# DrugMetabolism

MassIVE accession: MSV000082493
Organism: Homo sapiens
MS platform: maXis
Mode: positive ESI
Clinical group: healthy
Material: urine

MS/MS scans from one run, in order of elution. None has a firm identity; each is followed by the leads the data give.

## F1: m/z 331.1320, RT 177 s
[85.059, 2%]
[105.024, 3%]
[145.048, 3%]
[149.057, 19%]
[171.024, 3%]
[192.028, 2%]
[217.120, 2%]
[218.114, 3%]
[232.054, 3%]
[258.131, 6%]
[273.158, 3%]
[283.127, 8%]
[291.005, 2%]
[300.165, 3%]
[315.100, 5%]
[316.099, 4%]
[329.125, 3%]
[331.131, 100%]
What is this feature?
Neutral losses: CH4S to 283.127.

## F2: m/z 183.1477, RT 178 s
[76.993, 3%]
[85.060, 9%]
[113.962, 2%]
[131.973, 2%]
[141.957, 6%]
[143.052, 3%]
[156.137, 100%] <C9H18NO+ (HCN lost)>
[157.142, 5%]
[159.965, 2%]
[161.098, 16%]
[165.091, 2%]
[174.042, 3%]
[178.067, 3%]
[181.112, 3%]
[183.147, 37%] <precursor>
Which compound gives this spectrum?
Likely formula C10H18N2O ([M+H]+, ion C10H19N2O+). This scan alone may not settle the call. Estimated probability 0.82.

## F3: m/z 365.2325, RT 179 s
[149.128, 12%]
[187.113, 9%]
[197.132, 8%] <C15H17+ (C6H16O5 lost)>
[215.185, 7%]
[225.159, 13%]
[243.176, 10%] <C17H23O+ (C4H10O4 lost)>
[269.196, 12%]
[271.198, 10%]
[292.959, 6%]
[299.202, 19%] <C20H27O2+ (CH6O3 lost)>
[317.214, 11%]
[320.903, 7%]
[329.213, 100%] <C21H29O3+ (2 H2O lost)>
[330.217, 17%]
[347.221, 57%] <C21H31O4+ (H2O lost)>
[348.224, 38%]
[349.226, 7%]
[365.232, 16%] <precursor>
Identity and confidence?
Likely formula C21H32O5 ([M+H]+, ion C21H33O5+). Estimated probability 0.90.
Possible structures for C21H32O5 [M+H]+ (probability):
Tetrahydrocortisone, CC12CCC(O)CC1CCC1C2C(=O)CC2(C)C1CCC2(O)C(=O)CO 0.22
other 0.78

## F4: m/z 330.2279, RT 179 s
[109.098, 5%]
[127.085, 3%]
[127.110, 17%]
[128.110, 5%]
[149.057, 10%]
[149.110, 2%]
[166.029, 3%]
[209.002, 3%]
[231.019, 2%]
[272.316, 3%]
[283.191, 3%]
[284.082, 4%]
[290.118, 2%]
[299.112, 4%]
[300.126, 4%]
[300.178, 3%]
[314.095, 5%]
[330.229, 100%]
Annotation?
The ion is C17H32NO5+. This scan alone may not settle the call.

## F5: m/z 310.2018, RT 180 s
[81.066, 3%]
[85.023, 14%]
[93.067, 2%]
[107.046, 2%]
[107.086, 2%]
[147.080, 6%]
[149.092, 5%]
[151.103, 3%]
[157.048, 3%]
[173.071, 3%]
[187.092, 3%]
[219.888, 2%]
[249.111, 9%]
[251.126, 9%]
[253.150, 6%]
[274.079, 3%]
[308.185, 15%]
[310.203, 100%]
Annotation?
The ion is C17H28NO4+. This scan alone may not settle the call.

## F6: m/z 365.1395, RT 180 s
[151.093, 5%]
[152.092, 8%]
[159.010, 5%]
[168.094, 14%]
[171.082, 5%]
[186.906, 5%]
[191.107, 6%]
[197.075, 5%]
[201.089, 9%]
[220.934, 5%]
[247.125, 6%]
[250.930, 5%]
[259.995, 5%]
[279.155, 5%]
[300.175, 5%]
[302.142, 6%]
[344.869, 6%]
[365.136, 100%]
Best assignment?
Tentative composition C20H22NaO5+. This ion alone may not settle the call.

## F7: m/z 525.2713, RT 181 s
[195.116, 13%] <C15H15+>
[201.163, 11%] <C15H21+>
[231.140, 17%]
[253.193, 12%] <C19H25+>
[283.200, 11%]
[295.202, 33%] <C21H27O+>
[301.219, 100%]
[302.225, 26%]
[313.216, 79%] <C21H29O2+>
[314.219, 20%]
[319.232, 26%]
[320.231, 11%]
[331.224, 68%] <C21H31O3+ (C6H10O7 lost)>
[332.224, 13%]
[349.239, 45%] <C21H33O4+ (C6H8O6 lost)>
[350.245, 23%]
[441.922, 11%]
[490.183, 11%]
What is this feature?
Tentative composition C27H41O10+. Estimated probability 0.55.

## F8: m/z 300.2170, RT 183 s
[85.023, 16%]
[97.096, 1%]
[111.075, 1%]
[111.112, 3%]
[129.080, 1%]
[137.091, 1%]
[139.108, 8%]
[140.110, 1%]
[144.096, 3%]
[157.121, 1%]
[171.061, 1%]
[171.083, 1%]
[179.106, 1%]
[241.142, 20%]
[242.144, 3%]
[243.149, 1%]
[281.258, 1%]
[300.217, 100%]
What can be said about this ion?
Tentative composition C16H30NO4+. This scan alone may not settle the call.

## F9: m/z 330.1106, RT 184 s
[213.088, 1%]
[248.057, 2%] <C12H11ClN3O+ (C4H6N2 lost)>
[253.107, 1%] <C14H13N4O+ (C2H4ClN lost)>
[254.112, 1%]
[262.069, 1%]
[289.083, 2%] <C14H14ClN4O+ (C2H3N lost)>
[294.133, 2%] <C16H16N5O+ (HCl lost)>
[295.142, 8%]
[296.144, 1%]
[313.084, 1%] <C16H14ClN4O+ (NH3 lost)>
[330.111, 100%] <precursor>
What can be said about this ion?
Tentative composition C16H17ClN5O+. Estimated probability 0.63.

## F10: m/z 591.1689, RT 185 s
[185.038, 14%]
[186.046, 5%]
[199.019, 8%]
[217.030, 10%]
[232.094, 6%]
[248.087, 4%]
[253.085, 13%]
[254.092, 5%]
[254.109, 5%]
[271.102, 5%] <C9H19O9+>
[275.215, 5%]
[343.168, 4%]
[361.077, 29%] <C14H17O11+>
[362.073, 8%]
[413.828, 4%]
[415.137, 27%]
[416.140, 20%]
[591.169, 100%] <precursor>
What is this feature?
Tentative composition C26H32NaO14+. Estimated probability 0.64.

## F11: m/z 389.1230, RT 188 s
[170.072, 7%]
[185.094, 100%] <C13H13O+>
[186.098, 13%]
[225.091, 10%] <C15H13O2+ (C5H8O6 lost)>
[227.105, 6%] <C15H15O2+ (C5H6O6 lost)>
[251.108, 3%]
[253.085, 3%]
[261.092, 2%]
[279.099, 3%]
[307.095, 3%]
[325.107, 4%] <C19H17O5+ (CH2O2 + H2O lost)>
[389.124, 8%] <precursor>
Identity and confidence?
Tentative composition C20H21O8+. Estimated probability 0.74.
Possible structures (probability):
Naproxen Glucuronide, COc1ccc2cc(C(C)C(=O)OC3OC(C(=O)O)C(O)C(O)C3O)ccc2c1 as [M+H-H2O]+ 0.30
COc1ccc2cc(C(C)C(=O)OCC(O)C3OC(=O)C(O)=C3O)ccc2c1 as [M+H]+ 0.03
other 0.67

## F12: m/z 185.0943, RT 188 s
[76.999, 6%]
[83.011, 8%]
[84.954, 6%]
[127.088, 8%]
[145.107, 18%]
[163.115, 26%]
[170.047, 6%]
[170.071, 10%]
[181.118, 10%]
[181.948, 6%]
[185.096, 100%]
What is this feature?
The ion is C13H13O+. Possibly formed in the source.

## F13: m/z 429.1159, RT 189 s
[119.005, 1%]
[185.094, 10%]
[186.096, 3%]
[237.187, 1%]
[253.081, 3%] <C14H14NaO3+ (C6H8O6 lost)>
[254.086, 2%]
[273.110, 2%]
[295.092, 2%]
[331.095, 9%]
[332.093, 2%]
[349.106, 7%] <C19H18NaO5+ (CH4O4 lost)>
[385.063, 2%]
[390.130, 1%]
[393.093, 4%]
[411.106, 28%] <C20H20NaO8+ (H2O lost)>
[412.071, 2%]
[412.110, 4%]
[429.116, 100%] <precursor>
What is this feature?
Likely formula C20H22O9 ([M+Na]+, ion C20H22NaO9+). This scan alone may not settle the call. Estimated probability 0.92.
Possible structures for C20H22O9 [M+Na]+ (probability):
Naproxen Glucuronide, COc1ccc2cc(C(C)C(=O)OC3OC(C(=O)O)C(O)C(O)C3O)ccc2c1 0.41
COc1ccc2cc(C(C)C(=O)OC3C(C(=O)O)OC(O)C(O)C3O)ccc2c1 0.03
other 0.56

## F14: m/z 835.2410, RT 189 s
[185.096, 6%] <C13H13O+>
[331.093, 2%]
[389.127, 6%]
[390.128, 4%]
[411.104, 10%]
[425.163, 2%]
[429.117, 100%]
[430.119, 24%]
[431.123, 6%]
[629.669, 2%]
Annotation?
Tentative composition C40H44NaO18+. This scan alone may not settle the call. Estimated probability 0.82.

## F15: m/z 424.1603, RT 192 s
[141.016, 3%]
[159.020, 4%]
[170.067, 3%]
[185.094, 74%] <C13H13O+>
[186.100, 9%]
[194.066, 3%]
[230.094, 2%]
[231.101, 100%] <C14H15O3+ (C6H11NO6 lost)>
[232.103, 13%]
[248.130, 5%]
[250.074, 23%]
[259.079, 13%] <C11H15O7+ (C9H11NO2 lost)>
[305.068, 4%]
[323.086, 3%]
[329.078, 3%]
[338.091, 2%]
[389.121, 4%] <C20H21O8+ (H2O + NH3 lost)>
Which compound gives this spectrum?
Tentatively Naproxen Glucuronide, COc1ccc2cc(C(C)C(=O)OC3OC(C(=O)O)C(O)C(O)C3O)ccc2c1 or a related isomer (C20H22O9, [M+NH4]+). Estimated probability 0.64.
Possible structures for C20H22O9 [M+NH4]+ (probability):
Naproxen Glucuronide, COc1ccc2cc(C(C)C(=O)OC3OC(C(=O)O)C(O)C(O)C3O)ccc2c1 0.64
other 0.36

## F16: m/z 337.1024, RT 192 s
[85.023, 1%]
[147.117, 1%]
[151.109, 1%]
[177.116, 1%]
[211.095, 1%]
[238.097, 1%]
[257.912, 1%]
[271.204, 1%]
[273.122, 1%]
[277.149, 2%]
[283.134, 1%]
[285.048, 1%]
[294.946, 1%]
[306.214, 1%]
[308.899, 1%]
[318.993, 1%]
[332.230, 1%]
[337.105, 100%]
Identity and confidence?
Tentative composition C18H18NaO5+. This ion alone may not settle the call.

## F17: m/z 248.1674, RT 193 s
[97.024, 3%]
[97.059, 6%]
[112.109, 3%]
[121.097, 3%]
[125.132, 3%]
[135.113, 15%]
[136.116, 7%]
[143.085, 3%]
[153.124, 32%]
[154.123, 5%] <C9H16NO+ (C3H10OS lost)>
[162.058, 4%]
[171.136, 15%] <C10H19O2+ (C2H7NS lost)>
[172.142, 6%]
[188.133, 3%]
[200.108, 3%]
[231.141, 100%] <C12H23O2S+ (NH3 lost)>
[232.143, 26%]
[233.141, 5%]
What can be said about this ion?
Tentative composition C12H26NO2S+. This ion alone may not settle the call. Estimated probability 0.70.

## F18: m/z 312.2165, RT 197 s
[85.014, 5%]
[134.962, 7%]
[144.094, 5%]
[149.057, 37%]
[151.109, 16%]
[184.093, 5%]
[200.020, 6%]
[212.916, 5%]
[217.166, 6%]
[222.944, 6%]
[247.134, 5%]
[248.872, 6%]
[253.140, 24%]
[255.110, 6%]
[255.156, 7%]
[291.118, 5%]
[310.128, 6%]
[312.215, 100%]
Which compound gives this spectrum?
Tentative composition C17H30NO4+. This scan alone may not settle the call.

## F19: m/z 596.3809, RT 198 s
[138.050, 12%]
[139.062, 4%]
[159.121, 3%]
[168.062, 9%]
[169.088, 5%]
[186.071, 12%]
[187.074, 6%]
[189.166, 3%]
[204.087, 100%] <C8H14NO5+>
[205.088, 8%]
[206.089, 7%]
[210.160, 4%]
[222.098, 32%] <C8H16NO6+>
[223.100, 10%]
[289.229, 3%]
[300.160, 4%] <C18H22NO3+>
[357.281, 17%] <C24H37O2+>
[492.045, 4%]
Identity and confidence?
Tentatively CC(=O)NC1C(OC2CCC3(C)C(C2)C(O)CC2C4CCC(C(C)CCC(=O)O)C4(C)CCC23)OC(CO)C(O)C1O or a related isomer (C32H53NO9, [M+H]+). Likely class: Steroids and steroid derivatives. Estimated probability 0.52.
Possible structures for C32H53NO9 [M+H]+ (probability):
CC(=O)NC1C(OC2CC3C4CCC(C(C)CCC(=O)O)C4(C)CCC3C3(C)CCC(O)CC23)OC(CO)C(O)C1O 0.17
CC(=O)NC1C(OC2CCC3(C)C(CCC4C3CC(O)C3(C)C(C(C)CCC(=O)O)CCC43)C2)OC(CO)C(O)C1O 0.17
CC(=O)NC1C(OC2CCC3(C)C(C2)CC(O)C2C3CCC3(C)C(C(C)CCC(=O)O)CCC23)OC(CO)C(O)C1O 0.10
CC(=O)NC1C(OC2CCC3(C)C(C2)C(O)CC2C4CCC(C(C)CCC(=O)O)C4(C)CCC23)OC(CO)C(O)C1O 0.08
CC(=O)NC1C(OC2CC3CC(O)CCC3(C)C3CCC4(C)C(C(C)CCC(=O)O)CCC4C23)OC(CO)C(O)C1O 0.07
other 0.41

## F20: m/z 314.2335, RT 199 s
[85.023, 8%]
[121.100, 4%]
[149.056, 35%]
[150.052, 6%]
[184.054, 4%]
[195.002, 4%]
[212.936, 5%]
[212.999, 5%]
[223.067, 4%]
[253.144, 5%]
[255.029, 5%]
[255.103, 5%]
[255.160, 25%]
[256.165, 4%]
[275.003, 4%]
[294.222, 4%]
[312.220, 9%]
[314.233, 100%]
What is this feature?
The ion is C17H32NO4+. This scan alone may not settle the call.

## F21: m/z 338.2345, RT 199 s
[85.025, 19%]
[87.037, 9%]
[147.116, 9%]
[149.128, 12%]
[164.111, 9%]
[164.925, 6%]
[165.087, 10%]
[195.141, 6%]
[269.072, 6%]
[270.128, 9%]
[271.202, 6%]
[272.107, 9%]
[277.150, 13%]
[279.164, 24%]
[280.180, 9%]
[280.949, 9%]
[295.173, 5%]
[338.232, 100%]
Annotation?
Tentative composition C19H32NO4+. This scan alone may not settle the call.

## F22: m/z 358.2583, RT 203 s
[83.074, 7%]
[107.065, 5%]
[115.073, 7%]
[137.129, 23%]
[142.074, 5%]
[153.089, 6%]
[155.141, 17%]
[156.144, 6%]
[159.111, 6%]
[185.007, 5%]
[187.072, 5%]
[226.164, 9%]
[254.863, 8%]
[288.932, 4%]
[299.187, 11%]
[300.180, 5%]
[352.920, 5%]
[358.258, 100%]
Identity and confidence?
Tentative composition C19H36NO5+. This scan alone may not settle the call.

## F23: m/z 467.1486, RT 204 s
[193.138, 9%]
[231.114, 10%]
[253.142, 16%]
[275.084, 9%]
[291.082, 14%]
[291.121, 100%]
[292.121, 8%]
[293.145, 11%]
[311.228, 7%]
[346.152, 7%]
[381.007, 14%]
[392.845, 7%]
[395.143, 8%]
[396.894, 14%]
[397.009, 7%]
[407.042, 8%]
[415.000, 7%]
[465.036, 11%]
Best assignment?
Likely formula C20H28O11 ([M+Na]+, ion C20H28NaO11+). This scan alone may not settle the call. Estimated probability 0.80.
Possible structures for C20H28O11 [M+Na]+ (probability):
CC12CCC(C(=O)OC3OC(C(=O)O)C(O)C(O)C3O)C(CCC(=O)O)C1CCC2=O 0.13
other 0.87

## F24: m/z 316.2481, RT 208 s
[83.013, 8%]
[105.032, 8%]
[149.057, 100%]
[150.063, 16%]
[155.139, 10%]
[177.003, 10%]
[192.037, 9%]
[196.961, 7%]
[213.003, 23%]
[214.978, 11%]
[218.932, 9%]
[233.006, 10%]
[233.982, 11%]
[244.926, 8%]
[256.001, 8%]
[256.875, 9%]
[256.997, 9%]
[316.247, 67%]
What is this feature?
The ion is C17H34NO4+. This scan alone may not settle the call. Some main peaks are unassigned, so the spectrum may be mixed.

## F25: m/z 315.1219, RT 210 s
[145.046, 10%]
[149.059, 100%] <C9H9O2+ (C9H10O3 lost)>
[150.066, 11%]
[159.017, 11%]
[170.977, 7%]
[181.024, 8%]
[196.977, 10%]
[211.013, 11%]
[213.003, 15%]
[214.967, 10%]
[215.003, 16%]
[220.902, 7%]
[223.174, 8%]
[236.877, 9%]
[239.004, 12%]
[284.025, 10%]
[312.000, 7%]
[313.159, 11%]
Which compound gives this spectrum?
Likely formula C18H18O5 ([M+H]+, ion C18H19O5+). This scan alone may not settle the call. Estimated probability 0.86.
